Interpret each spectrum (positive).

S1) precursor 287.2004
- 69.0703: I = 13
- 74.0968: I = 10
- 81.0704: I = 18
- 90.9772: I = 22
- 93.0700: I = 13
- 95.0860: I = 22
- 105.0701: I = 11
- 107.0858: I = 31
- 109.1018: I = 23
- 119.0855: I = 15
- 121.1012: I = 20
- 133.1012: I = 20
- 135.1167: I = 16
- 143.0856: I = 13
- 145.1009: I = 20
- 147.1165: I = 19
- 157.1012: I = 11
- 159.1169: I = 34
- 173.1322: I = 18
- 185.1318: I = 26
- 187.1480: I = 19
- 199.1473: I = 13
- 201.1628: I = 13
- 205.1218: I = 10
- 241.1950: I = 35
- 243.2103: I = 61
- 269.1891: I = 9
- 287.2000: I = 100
The ion is C19H27O2+. Possibly formed in the source. Estimated probability 1.00. RT 6.6 min.
Assigned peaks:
69.0703 C5H9+
81.0704 C6H9+
93.0700 C7H9+
95.0860 C7H11+
105.0701 C8H9+
107.0858 C8H11+
109.1018 C8H13+
119.0855 C9H11+
121.1012 C9H13+
133.1012 C10H13+
135.1167 C10H15+
143.0856 C11H11+
145.1009 C11H13+
147.1165 C11H15+
157.1012 C12H13+
159.1169 C12H15+
173.1322 C13H17+
187.1480 C14H19+
241.1950 C18H25+ (loss of CH2O2)
287.2000 precursor

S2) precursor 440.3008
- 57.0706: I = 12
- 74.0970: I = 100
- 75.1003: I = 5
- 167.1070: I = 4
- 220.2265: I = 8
Best ion formula, uncertain: C24H42NO6+. Estimated probability 0.57. RT 5.3 min.
Assigned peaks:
57.0706 C4H9+
74.0970 C4H12N+
167.1070 C10H15O2+

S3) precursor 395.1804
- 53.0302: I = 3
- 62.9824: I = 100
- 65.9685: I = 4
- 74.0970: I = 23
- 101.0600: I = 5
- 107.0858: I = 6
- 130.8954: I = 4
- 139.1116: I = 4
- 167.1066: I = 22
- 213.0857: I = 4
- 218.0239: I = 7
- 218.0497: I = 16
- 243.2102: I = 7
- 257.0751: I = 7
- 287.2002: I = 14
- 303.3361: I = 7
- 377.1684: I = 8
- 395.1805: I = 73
Low-mass fragments fit 107.0858 C8H11+, 74.0970 C4H12N+. RT 6.6 min.

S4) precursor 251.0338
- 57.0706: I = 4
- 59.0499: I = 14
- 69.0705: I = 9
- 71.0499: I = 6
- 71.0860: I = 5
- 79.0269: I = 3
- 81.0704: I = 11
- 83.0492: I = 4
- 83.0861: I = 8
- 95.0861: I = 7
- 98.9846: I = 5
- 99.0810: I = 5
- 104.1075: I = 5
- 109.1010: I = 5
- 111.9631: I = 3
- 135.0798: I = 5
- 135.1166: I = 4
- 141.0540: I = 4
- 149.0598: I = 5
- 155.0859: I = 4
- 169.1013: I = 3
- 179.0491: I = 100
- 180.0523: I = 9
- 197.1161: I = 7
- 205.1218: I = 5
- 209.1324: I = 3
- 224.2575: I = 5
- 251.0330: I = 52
Low-mass fragments fit 95.0861 C7H11+, 83.0861 C6H11+, 81.0704 C6H9+, 69.0705 C5H9+. RT 6.7 min.

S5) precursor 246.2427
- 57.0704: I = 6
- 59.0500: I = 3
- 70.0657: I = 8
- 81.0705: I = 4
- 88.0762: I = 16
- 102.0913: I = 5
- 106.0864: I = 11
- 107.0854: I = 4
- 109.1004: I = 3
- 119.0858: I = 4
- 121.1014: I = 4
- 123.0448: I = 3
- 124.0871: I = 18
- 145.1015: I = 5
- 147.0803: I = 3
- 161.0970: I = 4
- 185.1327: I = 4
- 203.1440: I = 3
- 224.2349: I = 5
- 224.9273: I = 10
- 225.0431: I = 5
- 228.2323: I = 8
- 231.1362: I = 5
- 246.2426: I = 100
The ion is C14H32NO2+. RT 5.2 min.

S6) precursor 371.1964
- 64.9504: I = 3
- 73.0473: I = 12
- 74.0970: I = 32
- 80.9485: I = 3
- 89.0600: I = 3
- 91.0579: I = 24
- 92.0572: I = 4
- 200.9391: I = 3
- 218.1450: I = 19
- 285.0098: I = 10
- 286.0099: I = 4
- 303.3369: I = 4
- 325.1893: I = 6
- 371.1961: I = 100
Best ion formula, uncertain: C21H27N2O4+. This ion alone may not settle the call. RT 6.1 min.

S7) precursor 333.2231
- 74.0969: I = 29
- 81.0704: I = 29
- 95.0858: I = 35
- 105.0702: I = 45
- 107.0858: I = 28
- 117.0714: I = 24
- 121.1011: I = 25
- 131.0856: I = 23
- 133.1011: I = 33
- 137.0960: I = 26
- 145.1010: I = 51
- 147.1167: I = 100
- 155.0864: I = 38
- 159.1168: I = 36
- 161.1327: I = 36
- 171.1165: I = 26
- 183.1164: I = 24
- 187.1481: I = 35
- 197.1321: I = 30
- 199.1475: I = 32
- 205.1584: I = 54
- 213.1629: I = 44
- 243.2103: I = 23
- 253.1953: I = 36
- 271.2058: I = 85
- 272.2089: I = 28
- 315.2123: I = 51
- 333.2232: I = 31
Precursor loses H2O to 315.2123. Low-mass fragments fit 161.1327 C12H17+, 159.1168 C12H15+, 155.0864 C12H11+, 137.0960 C9H13O+, 133.1011 C10H13+, 131.0856 C10H11+, 121.1011 C9H13+, 107.0858 C8H11+, 105.0702 C8H9+, 95.0858 C7H11+, 81.0704 C6H9+, 74.0969 C4H12N+. RT 5.3 min.

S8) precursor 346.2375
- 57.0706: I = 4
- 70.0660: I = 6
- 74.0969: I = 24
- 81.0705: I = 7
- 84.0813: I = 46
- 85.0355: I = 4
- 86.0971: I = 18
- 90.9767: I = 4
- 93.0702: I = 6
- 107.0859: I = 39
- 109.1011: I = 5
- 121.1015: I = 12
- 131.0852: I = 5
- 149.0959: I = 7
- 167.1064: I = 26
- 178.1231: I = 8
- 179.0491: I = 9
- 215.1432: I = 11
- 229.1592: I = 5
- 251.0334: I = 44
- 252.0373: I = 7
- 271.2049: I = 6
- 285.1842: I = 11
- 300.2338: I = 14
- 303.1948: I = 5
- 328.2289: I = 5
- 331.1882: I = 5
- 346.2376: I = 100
Ion C21H32NO3+, likely [M+H]+ of C21H31NO3; structure open. Estimated probability 0.84. RT 6.7 min.
Assigned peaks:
57.0706 C4H9+
70.0660 C4H8N+
74.0969 C4H12N+
81.0705 C6H9+
84.0813 C5H10N+
86.0971 C5H12N+
93.0702 C7H9+
107.0859 C8H11+
109.1011 C8H13+
121.1015 C9H13+
131.0852 C10H11+
149.0959 C10H13O+
167.1064 C10H15O2+
178.1231 C11H16NO+
179.0491 C13H7O+
215.1432 C15H19O+
229.1592 C16H21O+
300.2338 C20H30NO+ (loss of CH2O2)
328.2289 C21H30NO2+ (loss of H2O)
346.2376 precursor

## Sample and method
Acquired on: Q Exactive HF
Study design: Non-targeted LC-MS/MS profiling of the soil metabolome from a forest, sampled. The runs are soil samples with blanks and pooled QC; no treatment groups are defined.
Run type: blank
Data set: Tuebingen Forest Soil Meta-Metabolome
